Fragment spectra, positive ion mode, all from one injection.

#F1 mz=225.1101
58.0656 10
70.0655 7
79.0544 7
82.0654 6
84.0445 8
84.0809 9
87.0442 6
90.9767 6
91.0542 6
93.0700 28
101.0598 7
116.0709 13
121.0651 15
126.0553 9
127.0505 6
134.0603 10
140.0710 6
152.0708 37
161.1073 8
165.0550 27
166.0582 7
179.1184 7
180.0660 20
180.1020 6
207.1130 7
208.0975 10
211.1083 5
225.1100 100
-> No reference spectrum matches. Formula: undetermined. Low-mass fragments fit 161.1073 C10H13N2+, 152.0708 C8H10NO2+, 116.0709 C5H10NO2+, 101.0598 C5H9O2+, 87.0442 C4H7O2+, 84.0809 C5H10N+, 70.0655 C4H8N+, 58.0656 C3H8N+. Often a marker: 84.0809 (lysine or pipecolate immonium), 70.0655 (proline immonium); isomers are possible. Elutes at 0.8 min.

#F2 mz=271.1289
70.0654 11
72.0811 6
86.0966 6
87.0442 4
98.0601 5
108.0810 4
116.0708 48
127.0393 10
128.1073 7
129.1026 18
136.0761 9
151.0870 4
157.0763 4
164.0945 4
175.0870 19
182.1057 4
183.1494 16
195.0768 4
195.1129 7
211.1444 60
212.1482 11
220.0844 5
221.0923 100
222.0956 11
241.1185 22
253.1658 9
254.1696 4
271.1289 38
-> Fragments: 241.1185 C11H17N2O4+, 221.0923 C11H13N2O3+, 116.0708 C5H10NO2+. Likely formula C12H18N2O5 ([M+H]+, ion C12H19N2O5+). Elutes at 0.8 min.

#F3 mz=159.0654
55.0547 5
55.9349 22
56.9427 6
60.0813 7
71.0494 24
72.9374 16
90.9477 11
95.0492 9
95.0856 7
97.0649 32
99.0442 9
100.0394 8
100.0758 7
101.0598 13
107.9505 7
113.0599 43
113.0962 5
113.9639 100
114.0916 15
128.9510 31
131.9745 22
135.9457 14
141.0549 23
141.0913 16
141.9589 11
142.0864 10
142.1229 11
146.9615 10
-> Likely formula C7H10O4 ([M+H]+, ion C7H11O4+). Much of the strong signal is not assigned to this ion. Elutes at 0.8 min.

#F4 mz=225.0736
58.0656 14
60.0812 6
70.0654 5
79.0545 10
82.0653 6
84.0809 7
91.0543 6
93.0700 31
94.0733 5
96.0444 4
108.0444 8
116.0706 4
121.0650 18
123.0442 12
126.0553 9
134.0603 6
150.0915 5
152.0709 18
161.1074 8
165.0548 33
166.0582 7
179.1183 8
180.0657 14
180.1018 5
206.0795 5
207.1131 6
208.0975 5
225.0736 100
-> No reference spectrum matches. Formula: undetermined. Low-mass fragments fit 152.0709 C8H10NO2+, 108.0444 C6H6NO+, 93.0700 C7H9+, 82.0653 C5H8N+, 79.0545 C6H7+, 70.0654 C4H8N+, 60.0812 C3H10N+, 58.0656 C3H8N+. Elutes at 0.8 min.

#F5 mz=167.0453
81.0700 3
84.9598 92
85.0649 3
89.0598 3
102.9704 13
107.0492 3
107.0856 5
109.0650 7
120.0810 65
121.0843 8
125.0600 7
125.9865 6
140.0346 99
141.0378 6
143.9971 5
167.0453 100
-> Likely formula C7H6N2O3 ([M+H]+, ion C7H7N2O3+). Elutes at 0.8 min.

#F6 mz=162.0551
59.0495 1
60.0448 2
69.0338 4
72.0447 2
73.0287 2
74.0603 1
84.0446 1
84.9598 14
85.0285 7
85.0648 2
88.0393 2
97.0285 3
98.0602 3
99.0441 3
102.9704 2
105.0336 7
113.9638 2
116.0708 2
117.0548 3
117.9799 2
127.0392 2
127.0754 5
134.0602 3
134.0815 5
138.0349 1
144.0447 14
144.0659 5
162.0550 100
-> Fragment formulas: 144.0447 C9H6NO+, 134.0602 C8H8NO+, 105.0336 C7H5O+, 97.0285 C5H5O2+, 85.0285 C4H5O2+, 69.0338 C4H5O+. Ion formula C9H8NO2+; adduct and structure open. Elutes at 0.8 min.

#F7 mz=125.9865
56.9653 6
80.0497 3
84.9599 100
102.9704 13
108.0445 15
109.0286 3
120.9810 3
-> Likely calcium adduct ion: CaC3H4NO2+. Elutes at 0.8 min.

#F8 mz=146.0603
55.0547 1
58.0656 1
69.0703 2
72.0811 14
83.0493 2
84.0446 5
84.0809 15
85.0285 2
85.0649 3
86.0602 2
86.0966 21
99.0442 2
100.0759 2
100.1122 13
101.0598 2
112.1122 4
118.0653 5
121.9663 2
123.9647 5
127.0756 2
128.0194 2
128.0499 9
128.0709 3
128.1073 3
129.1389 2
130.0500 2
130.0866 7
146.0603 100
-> Ion formula C9H8NO+; adduct and structure open. A better scan would help confirm this. Elutes at 0.8 min.

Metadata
Sample origin: Homo sapiens
Acquired on: Q Exactive
Study design: Untargeted LC-MS metabolomics of human stool samples from an Alzheimer's disease research center cohort.
Material: stool
Dataset: U19 Stanford ADRC Samples
